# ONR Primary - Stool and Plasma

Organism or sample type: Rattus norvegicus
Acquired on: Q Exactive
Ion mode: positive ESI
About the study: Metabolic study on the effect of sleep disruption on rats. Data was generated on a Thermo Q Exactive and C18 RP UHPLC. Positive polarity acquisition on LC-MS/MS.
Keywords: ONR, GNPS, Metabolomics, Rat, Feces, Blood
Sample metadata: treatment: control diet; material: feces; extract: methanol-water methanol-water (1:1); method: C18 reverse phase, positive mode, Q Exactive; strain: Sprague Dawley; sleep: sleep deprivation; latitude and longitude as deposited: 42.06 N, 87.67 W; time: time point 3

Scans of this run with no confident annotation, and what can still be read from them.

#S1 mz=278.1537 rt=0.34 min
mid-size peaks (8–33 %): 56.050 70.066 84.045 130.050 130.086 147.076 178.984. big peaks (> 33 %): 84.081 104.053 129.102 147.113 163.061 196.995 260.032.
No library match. No formula scored well. By mass alone: 147.113 C6H15N2O2+, 147.076 C5H11N2O3+, 130.086 C6H12NO2+, 130.050 C5H8NO3+, 129.102 C6H13N2O+, 84.081 C5H10N+, 84.045 C4H6NO+, 70.066 C4H8N+. Possible markers: 84.081 (lysine or pipecolate immonium), 84.045 (glutamate or glutamine fragment), 70.066 (proline immonium).

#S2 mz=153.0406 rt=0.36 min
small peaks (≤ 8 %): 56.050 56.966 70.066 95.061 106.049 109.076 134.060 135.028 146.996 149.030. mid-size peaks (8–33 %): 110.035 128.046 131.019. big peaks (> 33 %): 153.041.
C5H5N4O2+; most likely C5H4N4O2 as [M+H]+. No structure assigned.

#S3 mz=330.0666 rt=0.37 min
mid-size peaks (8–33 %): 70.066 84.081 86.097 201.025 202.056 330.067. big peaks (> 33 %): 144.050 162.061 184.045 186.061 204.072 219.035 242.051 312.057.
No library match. No formula scored well. Neutral losses: H2O to 312.057, C5H7NO3 to 201.025. By mass alone: 86.097 C5H12N+, 84.081 C5H10N+. Possible markers: 86.097 (leucine or isoleucine immonium), 84.081 (lysine or pipecolate immonium).
